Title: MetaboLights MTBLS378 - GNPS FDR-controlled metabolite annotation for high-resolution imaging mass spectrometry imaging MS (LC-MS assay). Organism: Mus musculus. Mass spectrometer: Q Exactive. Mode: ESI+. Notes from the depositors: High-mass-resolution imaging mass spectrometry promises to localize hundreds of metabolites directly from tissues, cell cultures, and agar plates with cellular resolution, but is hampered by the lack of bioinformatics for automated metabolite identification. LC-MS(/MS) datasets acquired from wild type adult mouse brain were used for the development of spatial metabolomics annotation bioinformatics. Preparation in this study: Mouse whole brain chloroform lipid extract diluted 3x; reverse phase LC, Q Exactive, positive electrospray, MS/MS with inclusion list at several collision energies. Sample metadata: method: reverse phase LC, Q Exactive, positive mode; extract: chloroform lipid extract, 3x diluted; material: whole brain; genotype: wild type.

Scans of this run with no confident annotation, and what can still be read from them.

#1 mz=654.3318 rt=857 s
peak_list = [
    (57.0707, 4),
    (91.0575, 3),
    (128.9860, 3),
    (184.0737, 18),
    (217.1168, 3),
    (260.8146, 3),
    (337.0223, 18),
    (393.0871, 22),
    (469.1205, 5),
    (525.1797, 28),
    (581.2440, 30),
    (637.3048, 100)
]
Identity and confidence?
Best ion formula, uncertain: C33H54NO8P2+.

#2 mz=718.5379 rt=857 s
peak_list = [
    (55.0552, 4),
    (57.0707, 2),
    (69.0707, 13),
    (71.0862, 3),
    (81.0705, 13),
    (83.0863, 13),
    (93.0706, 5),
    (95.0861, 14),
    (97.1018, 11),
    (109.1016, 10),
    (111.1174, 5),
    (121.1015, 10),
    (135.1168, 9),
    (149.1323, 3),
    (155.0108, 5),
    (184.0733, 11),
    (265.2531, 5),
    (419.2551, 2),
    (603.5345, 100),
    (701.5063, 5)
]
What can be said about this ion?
The ion is C39H77NO8P+.

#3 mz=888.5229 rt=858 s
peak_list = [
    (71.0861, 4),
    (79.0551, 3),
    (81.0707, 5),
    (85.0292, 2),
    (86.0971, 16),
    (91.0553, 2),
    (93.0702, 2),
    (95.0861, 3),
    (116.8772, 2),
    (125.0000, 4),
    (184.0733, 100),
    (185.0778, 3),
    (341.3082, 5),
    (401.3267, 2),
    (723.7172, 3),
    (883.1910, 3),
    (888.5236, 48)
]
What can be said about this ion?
Low-mass fragments fit 86.0971 C5H12N+, 81.0707 C6H9+.

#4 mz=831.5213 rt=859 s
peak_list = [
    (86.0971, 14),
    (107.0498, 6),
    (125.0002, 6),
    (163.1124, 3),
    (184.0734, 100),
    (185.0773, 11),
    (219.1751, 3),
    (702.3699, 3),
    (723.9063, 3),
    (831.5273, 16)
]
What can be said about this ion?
Low-mass fragments fit 107.0498 C7H7O+, 86.0971 C5H12N+.

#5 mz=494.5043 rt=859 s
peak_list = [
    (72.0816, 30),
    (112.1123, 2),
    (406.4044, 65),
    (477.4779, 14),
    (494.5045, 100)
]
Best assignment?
Likely formula C31H63N3O ([M+H]+, ion C31H64N3O+).

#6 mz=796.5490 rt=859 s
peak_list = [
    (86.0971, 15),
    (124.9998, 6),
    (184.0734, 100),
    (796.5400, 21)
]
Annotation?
Likely formula C44H78NO9P ([M+H]+, ion C44H79NO9P+).

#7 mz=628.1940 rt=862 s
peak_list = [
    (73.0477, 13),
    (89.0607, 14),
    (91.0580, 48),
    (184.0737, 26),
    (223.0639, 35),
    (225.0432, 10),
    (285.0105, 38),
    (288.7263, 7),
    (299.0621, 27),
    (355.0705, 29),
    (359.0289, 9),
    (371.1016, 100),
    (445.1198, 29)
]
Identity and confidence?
Reads as siloxane background ion.

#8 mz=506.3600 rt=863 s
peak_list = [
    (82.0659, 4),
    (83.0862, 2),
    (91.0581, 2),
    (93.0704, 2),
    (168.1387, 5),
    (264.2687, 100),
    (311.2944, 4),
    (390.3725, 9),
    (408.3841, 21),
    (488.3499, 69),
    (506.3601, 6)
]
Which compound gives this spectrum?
Probably CerP 26:1;O2, C26H52NO6P, as [M+H]+.

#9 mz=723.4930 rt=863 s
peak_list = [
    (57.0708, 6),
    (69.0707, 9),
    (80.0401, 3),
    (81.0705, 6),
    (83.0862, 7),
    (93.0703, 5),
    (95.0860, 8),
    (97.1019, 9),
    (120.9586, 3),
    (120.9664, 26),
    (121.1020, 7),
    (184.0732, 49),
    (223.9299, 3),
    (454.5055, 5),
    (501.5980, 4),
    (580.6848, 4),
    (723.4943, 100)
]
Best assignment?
Low-mass fragments fit 121.1020 C9H13+, 97.1019 C7H13+, 95.0860 C7H11+, 83.0862 C6H11+, 69.0707 C5H9+.

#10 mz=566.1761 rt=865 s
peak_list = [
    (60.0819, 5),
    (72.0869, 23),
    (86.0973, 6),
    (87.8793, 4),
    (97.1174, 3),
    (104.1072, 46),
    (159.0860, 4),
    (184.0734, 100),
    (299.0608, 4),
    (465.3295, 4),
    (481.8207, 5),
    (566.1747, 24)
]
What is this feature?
Low-mass fragments fit 104.1072 C5H14NO+, 86.0973 C5H12N+. Commonly read as 104.1072 (choline), though other structures fit.

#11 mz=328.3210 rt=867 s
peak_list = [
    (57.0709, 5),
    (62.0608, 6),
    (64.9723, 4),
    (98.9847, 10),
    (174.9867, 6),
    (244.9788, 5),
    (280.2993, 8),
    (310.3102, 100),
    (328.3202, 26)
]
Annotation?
The ion is C20H42NO2+.

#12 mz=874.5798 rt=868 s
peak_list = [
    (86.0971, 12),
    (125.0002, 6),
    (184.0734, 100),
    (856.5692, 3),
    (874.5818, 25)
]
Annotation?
Best ion formula, uncertain: C46H85NO12P+. A better scan would help confirm this.

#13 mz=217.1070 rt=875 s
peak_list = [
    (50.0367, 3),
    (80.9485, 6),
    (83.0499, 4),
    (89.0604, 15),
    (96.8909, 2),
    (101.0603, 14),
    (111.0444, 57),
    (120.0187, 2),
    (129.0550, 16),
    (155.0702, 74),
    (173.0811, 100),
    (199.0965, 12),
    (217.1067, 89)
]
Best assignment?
Tentatively Lactone G (AA-DEG), O=C1CCCCC(=O)OCCOCCO1 (C10H16O5, [M+H]+).
Structure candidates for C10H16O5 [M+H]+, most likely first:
- Lactone G (AA-DEG), O=C1CCCCC(=O)OCCOCCO1 (0.61)
- not listed (0.39)

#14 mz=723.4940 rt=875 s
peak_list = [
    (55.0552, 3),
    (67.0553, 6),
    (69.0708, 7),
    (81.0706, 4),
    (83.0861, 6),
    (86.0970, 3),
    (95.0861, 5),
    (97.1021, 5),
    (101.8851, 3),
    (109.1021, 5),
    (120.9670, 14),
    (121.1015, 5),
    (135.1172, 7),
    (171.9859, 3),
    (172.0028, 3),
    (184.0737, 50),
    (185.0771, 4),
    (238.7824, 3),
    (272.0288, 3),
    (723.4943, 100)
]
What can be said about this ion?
Low-mass fragments fit 135.1172 C10H15+, 121.1015 C9H13+, 97.1021 C7H13+, 83.0861 C6H11+, 69.0708 C5H9+.

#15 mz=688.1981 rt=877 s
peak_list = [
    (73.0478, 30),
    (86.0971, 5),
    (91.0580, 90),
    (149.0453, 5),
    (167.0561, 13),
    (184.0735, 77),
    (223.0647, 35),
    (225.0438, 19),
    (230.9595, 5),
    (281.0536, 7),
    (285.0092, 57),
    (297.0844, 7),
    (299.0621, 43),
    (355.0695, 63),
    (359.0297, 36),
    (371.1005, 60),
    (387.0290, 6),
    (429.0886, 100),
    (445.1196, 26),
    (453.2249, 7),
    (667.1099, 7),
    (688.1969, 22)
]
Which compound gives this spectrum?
Reads as siloxane background ion.

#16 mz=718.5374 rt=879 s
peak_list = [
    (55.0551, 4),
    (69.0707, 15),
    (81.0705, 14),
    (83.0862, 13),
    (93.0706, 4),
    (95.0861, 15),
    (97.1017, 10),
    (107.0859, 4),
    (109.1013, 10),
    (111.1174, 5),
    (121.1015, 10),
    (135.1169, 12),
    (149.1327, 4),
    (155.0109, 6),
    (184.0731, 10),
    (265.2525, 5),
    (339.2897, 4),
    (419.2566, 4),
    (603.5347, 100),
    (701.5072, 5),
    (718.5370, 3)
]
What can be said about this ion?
The ion is C39H77NO8P+.

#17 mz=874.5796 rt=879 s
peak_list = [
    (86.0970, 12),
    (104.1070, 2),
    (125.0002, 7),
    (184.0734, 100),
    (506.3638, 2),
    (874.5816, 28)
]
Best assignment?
Best ion formula, uncertain: C46H85NO12P+. A better scan would help confirm this.

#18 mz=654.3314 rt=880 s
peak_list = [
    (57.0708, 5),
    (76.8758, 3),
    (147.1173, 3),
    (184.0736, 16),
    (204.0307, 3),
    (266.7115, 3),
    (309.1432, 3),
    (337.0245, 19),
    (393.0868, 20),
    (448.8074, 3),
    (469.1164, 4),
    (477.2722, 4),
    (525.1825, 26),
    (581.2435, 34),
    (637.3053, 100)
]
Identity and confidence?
Likely formula C33H50O8P2 ([M+NH4]+, ion C33H54NO8P2+).
Structure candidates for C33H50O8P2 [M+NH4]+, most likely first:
- CC(C)(C)c1ccc(OP2(=O)OCC3(CO2)COP(=O)(Oc2ccc(C(C)(C)C)cc2C(C)(C)C)OC3)c(C(C)(C)C)c1 (0.36)
- not listed (0.64)

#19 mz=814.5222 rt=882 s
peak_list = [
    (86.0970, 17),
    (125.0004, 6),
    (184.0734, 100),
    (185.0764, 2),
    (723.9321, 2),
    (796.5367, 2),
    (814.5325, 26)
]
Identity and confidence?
Best ion formula, uncertain: C43H77NO11P+.

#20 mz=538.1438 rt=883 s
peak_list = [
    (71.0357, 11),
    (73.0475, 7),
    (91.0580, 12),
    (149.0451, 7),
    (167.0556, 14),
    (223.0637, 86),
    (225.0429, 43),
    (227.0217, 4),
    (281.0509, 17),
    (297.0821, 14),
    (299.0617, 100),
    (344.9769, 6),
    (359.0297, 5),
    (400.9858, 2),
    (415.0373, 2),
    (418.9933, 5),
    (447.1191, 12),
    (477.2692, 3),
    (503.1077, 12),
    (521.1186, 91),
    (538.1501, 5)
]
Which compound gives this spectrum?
Neutral losses: NH3 to 521.1186, H2O + NH3 to 503.1077. Low-mass fragments fit 149.0451 C5H9O5+.

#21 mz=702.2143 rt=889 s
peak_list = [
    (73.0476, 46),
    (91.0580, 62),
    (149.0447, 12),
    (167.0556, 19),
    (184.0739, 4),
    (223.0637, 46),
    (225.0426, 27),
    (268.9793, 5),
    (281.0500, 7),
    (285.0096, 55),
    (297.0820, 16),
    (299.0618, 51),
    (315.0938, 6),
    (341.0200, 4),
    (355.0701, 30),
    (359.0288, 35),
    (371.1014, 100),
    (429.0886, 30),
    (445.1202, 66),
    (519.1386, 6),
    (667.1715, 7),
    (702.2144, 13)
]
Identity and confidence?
Reads as siloxane background ion.

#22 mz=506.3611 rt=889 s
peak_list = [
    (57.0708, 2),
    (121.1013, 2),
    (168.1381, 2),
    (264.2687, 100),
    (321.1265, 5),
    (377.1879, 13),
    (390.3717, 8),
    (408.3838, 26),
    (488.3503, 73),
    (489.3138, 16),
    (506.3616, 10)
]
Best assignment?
Probably CerP 26:1;O2, C26H52NO6P, as [M+H]+.
